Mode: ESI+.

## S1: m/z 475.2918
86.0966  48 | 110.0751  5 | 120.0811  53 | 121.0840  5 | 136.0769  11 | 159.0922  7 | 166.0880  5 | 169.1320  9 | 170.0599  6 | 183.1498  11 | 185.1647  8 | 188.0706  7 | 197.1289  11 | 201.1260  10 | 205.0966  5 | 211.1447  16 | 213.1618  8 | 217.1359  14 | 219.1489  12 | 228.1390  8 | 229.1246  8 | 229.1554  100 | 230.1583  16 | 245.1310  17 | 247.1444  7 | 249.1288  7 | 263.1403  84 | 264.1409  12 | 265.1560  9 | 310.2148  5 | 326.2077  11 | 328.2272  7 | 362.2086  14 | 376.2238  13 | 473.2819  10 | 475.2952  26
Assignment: Best ion formula, uncertain: C25H39N4O5+. (p = 0.69). It comes off at 2.8 min.
Fragment ions: 475.2952 C25H39N4O5+ (precursor); 376.2238 C20H30N3O4+ (loss of C5H9NO); 362.2086 C19H28N3O4+; 328.2272 C21H30NO2+; 326.2077 C16H28N3O4+; 265.1560 C14H21N2O3+; 263.1403 C14H19N2O3+; 249.1288 C18H17O+; 247.1444 C14H19N2O2+; 229.1554 C11H21N2O3+; 228.1390 C15H18NO+; 219.1489 C13H19N2O+; 211.1447 C11H19N2O2+; 205.0966 C11H13N2O2+; 201.1260 C12H15N3+•; 197.1289 C10H17N2O2+; 188.0706 C11H10NO2+; 185.1647 C10H21N2O+; 183.1498 C10H19N2O+; 170.0599 C11H8NO+; 159.0922 C10H11N2+; 136.0769 C8H10NO+; 120.0811 C8H10N+; 86.0966 C5H12N+

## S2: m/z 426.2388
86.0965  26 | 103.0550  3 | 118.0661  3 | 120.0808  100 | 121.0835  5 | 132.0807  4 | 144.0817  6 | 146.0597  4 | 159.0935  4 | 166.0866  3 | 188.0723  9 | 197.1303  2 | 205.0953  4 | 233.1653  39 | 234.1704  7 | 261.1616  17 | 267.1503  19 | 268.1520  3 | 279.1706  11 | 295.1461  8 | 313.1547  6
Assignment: [M+H]+ of C24H31N3O4; a weak lead is Leu-Phe-Phe, CC(C)CC(N)C(=O)NC(Cc1ccccc1)C(=O)NC(Cc1ccccc1)C(=O)O or something close to it. Class: Polypeptides. (p = 0.53). It comes off at 2.9 min.
Ranked candidates for C24H31N3O4 [M+H]+: Phe-Leu-Phe, CC(C)CC(NC(=O)C(N)Cc1ccccc1)C(=O)NC(Cc1ccccc1)C(=O)O 0.25; Leu-Phe-Phe, CC(C)CC(N)C(=O)NC(Cc1ccccc1)C(=O)NC(Cc1ccccc1)C(=O)O 0.14; Phe-Phe-Leu, CC(C)CC(NC(=O)C(Cc1ccccc1)NC(=O)C(N)Cc1ccccc1)C(=O)O 0.04; Phe-Ile-Phe, CCC(C)C(NC(=O)C(N)Cc1ccccc1)C(=O)NC(Cc1ccccc1)C(=O)O 0.03; not listed 0.54
Fragment ions: 313.1547 C18H21N2O3+; 295.1461 C18H19N2O2+; 279.1706 C15H23N2O3+; 267.1503 C17H19N2O+; 261.1616 C15H21N2O2+; 233.1653 C14H21N2O+; 146.0597 C9H8NO+; 144.0817 C10H10N+; 120.0808 C8H10N+; 86.0965 C5H12N+

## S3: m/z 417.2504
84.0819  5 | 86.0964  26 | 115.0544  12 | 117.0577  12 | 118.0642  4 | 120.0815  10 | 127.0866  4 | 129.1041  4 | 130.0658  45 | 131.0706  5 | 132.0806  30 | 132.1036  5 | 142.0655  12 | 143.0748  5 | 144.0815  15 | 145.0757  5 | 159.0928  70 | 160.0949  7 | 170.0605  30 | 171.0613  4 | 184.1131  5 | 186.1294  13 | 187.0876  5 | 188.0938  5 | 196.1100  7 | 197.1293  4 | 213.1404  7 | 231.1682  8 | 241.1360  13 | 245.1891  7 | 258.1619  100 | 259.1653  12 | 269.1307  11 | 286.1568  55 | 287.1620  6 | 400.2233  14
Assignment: [M+H]+ of C22H32N4O4; a weak lead is CCC(C)C(NC(=O)C(NC(=O)C(N)Cc1c[nH]c2ccccc12)C(C)C)C(=O)O or something close to it. (p = 0.52). It comes off at 2.8 min.
Ranked candidates for C22H32N4O4 [M+H]+: CCC(C)C(NC(=O)C(NC(=O)C(N)Cc1c[nH]c2ccccc12)C(C)C)C(=O)O 0.37; CC(C)CC(NC(=O)C(NC(=O)C(N)Cc1c[nH]c2ccccc12)C(C)C)C(=O)O 0.17; not listed 0.46
Fragment ions: 400.2233 C22H30N3O4+ (loss of NH3); 269.1307 C16H17N2O2+; 213.1404 C14H17N2+; 187.0876 C11H11N2O+; 184.1131 C13H14N+; 170.0605 C11H8NO+; 159.0928 C10H11N2+; 145.0757 C9H9N2+; 144.0815 C10H10N+; 142.0655 C10H8N+; 132.0806 C9H10N+; 130.0658 C9H8N+; 120.0815 C8H10N+; 117.0577 C8H7N+•; 115.0544 C9H7+; 86.0964 C5H12N+; 84.0819 C5H10N+

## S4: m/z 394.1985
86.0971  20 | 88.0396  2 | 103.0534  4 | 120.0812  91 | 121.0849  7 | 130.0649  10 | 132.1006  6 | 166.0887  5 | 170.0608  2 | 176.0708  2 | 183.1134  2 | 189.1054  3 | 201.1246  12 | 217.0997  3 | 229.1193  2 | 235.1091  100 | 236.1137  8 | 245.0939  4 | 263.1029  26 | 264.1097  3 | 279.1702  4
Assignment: Ion C19H28N3O6+, likely [M+H]+ of C19H27N3O6; structure open. (p = 0.97). It comes off at 2.7 min.
Ranked candidates for C19H27N3O6 [M+H]+: Asp-Phe-Leu, CC(C)CC(NC(=O)C(Cc1ccccc1)NC(=O)C(N)CC(=O)O)C(=O)O 0.11; Asp-Phe-Ile, CCC(C)C(NC(=O)C(Cc1ccccc1)NC(=O)C(N)CC(=O)O)C(=O)O 0.08; not listed 0.81
Fragment ions: 263.1029 C13H15N2O4+; 235.1091 C12H15N2O3+; 201.1246 C9H17N2O3+; 130.0649 C9H8N+; 120.0812 C8H10N+; 103.0534 C8H7+; 86.0971 C5H12N+

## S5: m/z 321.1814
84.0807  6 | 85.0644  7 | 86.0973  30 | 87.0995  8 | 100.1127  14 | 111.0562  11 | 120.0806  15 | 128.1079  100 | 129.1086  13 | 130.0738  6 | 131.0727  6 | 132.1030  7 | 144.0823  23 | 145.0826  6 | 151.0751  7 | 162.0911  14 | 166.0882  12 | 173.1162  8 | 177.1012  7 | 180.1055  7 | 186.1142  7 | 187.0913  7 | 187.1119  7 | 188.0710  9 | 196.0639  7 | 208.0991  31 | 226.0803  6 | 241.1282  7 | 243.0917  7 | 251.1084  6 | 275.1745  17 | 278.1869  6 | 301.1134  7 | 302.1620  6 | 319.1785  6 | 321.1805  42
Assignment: Ion C17H25N2O4+, likely [M+H]+ of C17H24N2O4; structure open. (p = 0.81). It comes off at 2.8 min.
Ranked candidates for C17H24N2O4 [M+H]+: CC(=O)NC(CC(C)C)C(=O)NC(Cc1ccccc1)C(=O)O 0.15; CC(=O)NC(Cc1ccccc1)C(=O)NC(CC(C)C)C(=O)O 0.05; CC(C)CC(NCC=O)C(=O)NC(Cc1ccccc1)C(=O)O 0.03; CC(C)CC(C(=O)NC(Cc1ccccc1)C(=O)O)N(C)C=O 0.03; not listed 0.74
Fragment ions: 275.1745 C16H23N2O2+ (loss of CH2O2); 208.0991 C14H12N2+•; 188.0710 C11H10NO2+; 187.1119 C13H15O+; 162.0911 C10H12NO+; 151.0751 C9H11O2+; 132.1030 C6H14NO2+; 128.1079 C7H14NO+; 120.0806 C8H10N+; 111.0562 C5H7N2O+; 100.1127 C6H14N+; 86.0973 C5H12N+; 85.0644 C5H9O+; 84.0807 C5H10N+

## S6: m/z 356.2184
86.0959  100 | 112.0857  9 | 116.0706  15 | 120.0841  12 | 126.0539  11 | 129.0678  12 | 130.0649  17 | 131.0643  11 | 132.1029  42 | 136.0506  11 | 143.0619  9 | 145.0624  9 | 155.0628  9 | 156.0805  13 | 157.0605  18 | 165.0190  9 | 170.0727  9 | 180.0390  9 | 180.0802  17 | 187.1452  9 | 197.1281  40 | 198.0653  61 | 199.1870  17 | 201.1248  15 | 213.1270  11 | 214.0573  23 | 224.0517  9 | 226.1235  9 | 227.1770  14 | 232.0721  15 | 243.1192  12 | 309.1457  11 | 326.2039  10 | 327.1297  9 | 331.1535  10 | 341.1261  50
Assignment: Ion formula C17H30N3O5+; adduct and structure open. This scan alone may not settle the call. (p = 0.96). It comes off at 2.8 min.
Fragment ions: 227.1770 C12H23N2O2+; 226.1235 C15H16NO+; 213.1270 C15H17O+; 201.1248 C9H17N2O3+; 197.1281 C10H17N2O2+; 187.1452 C9H19N2O2+; 180.0802 C13H10N+; 165.0190 C8H5O4+; 157.0605 C6H9N2O3+; 156.0805 C11H10N+; 136.0506 C6H6N3O+; 132.1029 C6H14NO2+; 130.0649 C9H8N+; 116.0706 C5H10NO2+; 86.0959 C5H12N+

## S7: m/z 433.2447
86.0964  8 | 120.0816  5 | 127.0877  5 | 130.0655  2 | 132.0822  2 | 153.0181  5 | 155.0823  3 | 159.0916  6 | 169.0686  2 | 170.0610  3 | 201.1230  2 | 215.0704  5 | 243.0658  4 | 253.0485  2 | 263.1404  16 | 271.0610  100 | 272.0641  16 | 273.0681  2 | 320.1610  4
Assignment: Ion C22H33N4O5+, likely [M+H]+ of C22H32N4O5; structure open. Some main peaks are unassigned, so the spectrum may be mixed. It comes off at 2.7 min.

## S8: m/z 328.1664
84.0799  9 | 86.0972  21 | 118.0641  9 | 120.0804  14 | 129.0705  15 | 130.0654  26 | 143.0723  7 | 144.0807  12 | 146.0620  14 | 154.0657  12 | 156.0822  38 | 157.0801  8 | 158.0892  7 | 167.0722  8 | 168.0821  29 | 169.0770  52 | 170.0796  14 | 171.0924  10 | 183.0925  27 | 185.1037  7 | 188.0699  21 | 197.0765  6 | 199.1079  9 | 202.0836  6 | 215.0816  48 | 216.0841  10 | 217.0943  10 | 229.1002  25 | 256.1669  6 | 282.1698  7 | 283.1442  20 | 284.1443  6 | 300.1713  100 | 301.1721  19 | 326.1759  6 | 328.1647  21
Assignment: Ion C18H22N3O3+, likely [M+H]+ of C18H21N3O3; structure open. (p = 0.80). It comes off at 2.8 min.
Ranked candidates for C18H21N3O3 [M+H]+: CC(C)C1NCC2c3[nH]c4ccccc4c3CC(C(=O)O)N2C1=O (in silico) 0.12; not listed 0.88
Fragment ions: 328.1647 C18H22N3O3+ (precursor); 300.1713 C17H22N3O2+ (loss of CO); 283.1442 C17H19N2O2+ (loss of CH3NO); 215.0816 C12H11N2O2+; 199.1079 C9H15N2O3+; 188.0699 C11H10NO2+; 183.0925 C12H11N2+; 171.0924 C11H11N2+; 169.0770 C11H9N2+; 168.0821 C12H10N+; 154.0657 C11H8N+; 144.0807 C10H10N+; 130.0654 C9H8N+; 129.0705 C10H9+; 120.0804 C8H10N+; 86.0972 C5H12N+

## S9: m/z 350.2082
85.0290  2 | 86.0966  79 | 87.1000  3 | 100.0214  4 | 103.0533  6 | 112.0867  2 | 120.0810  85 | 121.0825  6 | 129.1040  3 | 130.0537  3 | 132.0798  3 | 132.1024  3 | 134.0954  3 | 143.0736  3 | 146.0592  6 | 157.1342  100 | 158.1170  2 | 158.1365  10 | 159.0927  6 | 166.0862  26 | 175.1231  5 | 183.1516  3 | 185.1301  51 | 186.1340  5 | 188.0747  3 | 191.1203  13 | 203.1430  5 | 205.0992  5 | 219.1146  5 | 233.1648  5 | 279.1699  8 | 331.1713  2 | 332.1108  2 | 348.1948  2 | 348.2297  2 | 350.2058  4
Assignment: [M+H]+ of C18H27N3O4; a weak lead is Ala-Leu-Phe, CC(C)CC(NC(=O)C(C)N)C(=O)NC(Cc1ccccc1)C(=O)O or something close to it. Class: Polypeptides. (p = 0.53). It comes off at 2.7 min.
Ranked candidates for C18H27N3O4 [M+H]+: Ala-Leu-Phe, CC(C)CC(NC(=O)C(C)N)C(=O)NC(Cc1ccccc1)C(=O)O 0.40; Ala-Ile-Phe, CCC(C)C(NC(=O)C(C)N)C(=O)NC(Cc1ccccc1)C(=O)O 0.04; Ala-Phe-Leu, CC(C)CC(NC(=O)C(Cc1ccccc1)NC(=O)C(C)N)C(=O)O 0.03; not listed 0.53
Fragment ions: 350.2058 C18H28N3O4+ (precursor); 279.1699 C15H23N2O3+ (loss of C3H5NO); 233.1648 C14H21N2O+; 219.1146 C12H15N2O2+; 203.1430 C14H19O+; 175.1231 C11H15N2+; 166.0862 C9H12NO2+; 159.0927 C10H11N2+; 157.1342 C8H17N2O+; 120.0810 C8H10N+; 86.0966 C5H12N+

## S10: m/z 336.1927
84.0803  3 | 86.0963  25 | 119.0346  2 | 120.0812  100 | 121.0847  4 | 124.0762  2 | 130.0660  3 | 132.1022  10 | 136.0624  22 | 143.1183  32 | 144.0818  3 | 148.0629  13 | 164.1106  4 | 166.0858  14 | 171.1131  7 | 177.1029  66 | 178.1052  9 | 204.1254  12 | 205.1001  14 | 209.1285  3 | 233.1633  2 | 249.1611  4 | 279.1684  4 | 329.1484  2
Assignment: [M+H]+ of C17H25N3O4; a weak lead is Gly-Leu-Phe, CC(C)CC(NC(=O)CN)C(=O)NC(Cc1ccccc1)C(=O)O or something close to it. (p = 0.51). It comes off at 2.6 min.
Ranked candidates for C17H25N3O4 [M+H]+: Gly-Leu-Phe, CC(C)CC(NC(=O)CN)C(=O)NC(Cc1ccccc1)C(=O)O 0.29; Gly-Phe-Leu, CC(C)CC(NC(=O)C(Cc1ccccc1)NC(=O)CN)C(=O)O 0.05; Gly-Phe-Ile, CCC(C)C(NC(=O)C(Cc1ccccc1)NC(=O)CN)C(=O)O 0.05; Gly-Ile-Phe, CCC(C)C(NC(=O)CN)C(=O)NC(Cc1ccccc1)C(=O)O 0.05; not listed 0.56
Fragment ions: 249.1611 C14H21N2O2+ (loss of C3H5NO2); 204.1254 C12H16N2O+•; 177.1029 C10H13N2O+; 171.1131 C8H15N2O2+; 166.0858 C9H12NO2+; 148.0629 C8H8N2O+•; 143.1183 C7H15N2O+; 136.0624 C7H8N2O+•; 132.1022 C6H14NO2+; 120.0812 C8H10N+; 86.0963 C5H12N+

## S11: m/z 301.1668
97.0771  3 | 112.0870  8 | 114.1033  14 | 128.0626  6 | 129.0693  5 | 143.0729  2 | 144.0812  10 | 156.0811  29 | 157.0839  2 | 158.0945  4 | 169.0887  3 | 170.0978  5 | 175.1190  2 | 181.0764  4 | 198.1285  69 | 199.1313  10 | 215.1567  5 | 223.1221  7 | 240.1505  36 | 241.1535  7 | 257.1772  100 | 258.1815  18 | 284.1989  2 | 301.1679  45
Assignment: Best ion formula, uncertain: C16H21N4O2+. (p = 0.58). It comes off at 2.8 min.
Fragment ions: 301.1679 C16H21N4O2+ (precursor); 257.1772 C15H21N4+ (loss of CO2); 240.1505 C15H18N3+ (loss of CH3NO2); 223.1221 C15H15N2+ (loss of CH6N2O2); 198.1285 C14H16N+; 181.0764 C12H9N2+; 170.0978 C12H12N+; 156.0811 C11H10N+; 144.0812 C10H10N+; 129.0693 C10H9+; 114.1033 C5H12N3+; 112.0870 C5H10N3+

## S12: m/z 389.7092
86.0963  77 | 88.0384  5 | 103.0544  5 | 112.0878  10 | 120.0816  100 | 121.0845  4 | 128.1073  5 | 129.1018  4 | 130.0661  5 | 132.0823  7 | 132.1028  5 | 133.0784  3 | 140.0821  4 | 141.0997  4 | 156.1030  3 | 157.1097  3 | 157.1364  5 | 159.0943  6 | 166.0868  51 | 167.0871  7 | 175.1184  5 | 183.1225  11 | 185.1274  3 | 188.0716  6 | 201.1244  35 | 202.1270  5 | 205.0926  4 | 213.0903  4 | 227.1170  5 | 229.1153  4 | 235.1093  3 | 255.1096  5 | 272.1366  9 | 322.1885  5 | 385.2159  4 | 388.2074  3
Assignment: Low-mass fragments fit 132.1028 C6H14NO2+, 130.0661 C9H8N+, 120.0816 C8H10N+, 88.0384 C3H6NO2+, 86.0963 C5H12N+. Formula: undetermined. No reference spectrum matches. It comes off at 2.7 min.

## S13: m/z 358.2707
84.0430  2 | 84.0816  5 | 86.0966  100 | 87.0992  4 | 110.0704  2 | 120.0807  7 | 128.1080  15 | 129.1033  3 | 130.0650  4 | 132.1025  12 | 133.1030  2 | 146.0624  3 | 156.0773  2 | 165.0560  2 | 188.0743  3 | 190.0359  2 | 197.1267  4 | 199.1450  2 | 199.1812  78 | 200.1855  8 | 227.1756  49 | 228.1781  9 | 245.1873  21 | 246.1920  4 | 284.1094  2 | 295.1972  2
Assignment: Ion C18H36N3O4+, likely [M+H]+ of C18H35N3O4; structure open. (p = 0.95). It comes off at 2.8 min.
Ranked candidates for C18H35N3O4 [M+H]+: Leu-leu-leu, CC(C)CC(N)C(=O)NC(CC(C)C)C(=O)NC(CC(C)C)C(=O)O 0.15; Ile-Ile-Ile, CCC(C)C(N)C(=O)NC(C(=O)NC(C(=O)O)C(C)CC)C(C)CC 0.04; not listed 0.81
Fragment ions: 245.1873 C12H25N2O3+; 227.1756 C12H23N2O2+; 199.1812 C11H23N2O+; 132.1025 C6H14NO2+; 128.1080 C7H14NO+; 120.0807 C8H10N+; 86.0966 C5H12N+; 84.0816 C5H10N+

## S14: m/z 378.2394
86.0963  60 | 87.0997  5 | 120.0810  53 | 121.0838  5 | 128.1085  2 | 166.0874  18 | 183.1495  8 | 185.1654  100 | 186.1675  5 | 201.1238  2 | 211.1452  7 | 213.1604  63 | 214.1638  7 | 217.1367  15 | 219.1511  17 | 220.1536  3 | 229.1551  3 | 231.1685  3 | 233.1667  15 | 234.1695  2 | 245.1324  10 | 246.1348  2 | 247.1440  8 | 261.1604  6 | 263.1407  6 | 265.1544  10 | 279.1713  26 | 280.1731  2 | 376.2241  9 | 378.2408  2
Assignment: [M+H]+ of C20H31N3O4; a weak lead is Val-Leu-Phe, CC(C)CC(NC(=O)C(N)C(C)C)C(=O)NC(Cc1ccccc1)C(=O)O or something close to it. (p = 0.51). It comes off at 2.7 min.
Fragment ions: 378.2408 C20H32N3O4+ (precursor); 279.1713 C15H23N2O3+ (loss of C5H9NO); 265.1544 C14H21N2O3+; 263.1407 C14H19N2O3+; 261.1604 C15H21N2O2+; 247.1440 C14H19N2O2+; 245.1324 C19H17+; 233.1667 C14H21N2O+; 213.1604 C11H21N2O2+; 211.1452 C11H19N2O2+; 185.1654 C10H21N2O+; 183.1495 C10H19N2O+; 166.0874 C9H12NO2+; 120.0810 C8H10N+; 86.0963 C5H12N+

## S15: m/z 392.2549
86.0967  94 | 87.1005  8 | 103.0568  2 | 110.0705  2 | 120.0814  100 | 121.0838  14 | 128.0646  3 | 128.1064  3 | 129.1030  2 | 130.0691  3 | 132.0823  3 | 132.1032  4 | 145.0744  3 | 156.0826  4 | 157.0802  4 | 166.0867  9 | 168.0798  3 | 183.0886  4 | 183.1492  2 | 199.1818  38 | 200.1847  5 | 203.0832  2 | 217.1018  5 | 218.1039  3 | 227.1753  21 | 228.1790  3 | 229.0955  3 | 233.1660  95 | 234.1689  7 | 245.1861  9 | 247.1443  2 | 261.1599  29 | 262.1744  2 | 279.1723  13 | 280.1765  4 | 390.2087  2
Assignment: [M+H]+ of C21H33N3O4; a weak lead is Leu-Ile-Phe, CCC(C)C(NC(=O)C(N)CC(C)C)C(=O)NC(Cc1ccccc1)C(=O)O or something close to it. Class: Polypeptides. (p = 0.52). It comes off at 2.8 min.
Ranked candidates for C21H33N3O4 [M+H]+: Leu-Leu-Phe, CC(C)CC(N)C(=O)NC(CC(C)C)C(=O)NC(Cc1ccccc1)C(=O)O 0.14; Ile-Leu-Phe, CCC(C)C(N)C(=O)NC(CC(C)C)C(=O)NC(Cc1ccccc1)C(=O)O 0.05; Ile-Ile-Phe, CCC(C)C(N)C(=O)NC(C(=O)NC(Cc1ccccc1)C(=O)O)C(C)CC 0.04; Leu-Ile-Phe, CCC(C)C(NC(=O)C(N)CC(C)C)C(=O)NC(Cc1ccccc1)C(=O)O 0.03; not listed 0.74
Fragment ions: 279.1723 C15H23N2O3+; 261.1599 C15H21N2O2+; 245.1861 C12H25N2O3+; 233.1660 C14H21N2O+; 227.1753 C12H23N2O2+; 199.1818 C11H23N2O+; 166.0867 C9H12NO2+; 120.0814 C8H10N+; 86.0967 C5H12N+

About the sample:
Source: Eggerthella lenta
Acquired on: maXis
Preparation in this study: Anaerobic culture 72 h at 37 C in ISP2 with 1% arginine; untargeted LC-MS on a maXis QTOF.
Sample metadata: medium: ISP2 with 1% arginine; time: 72 h; method: maXis; setting: anaerobic, 37 C; strain: Valencia
Project: UCSF E lenta cultures of 30 isolates
Accession: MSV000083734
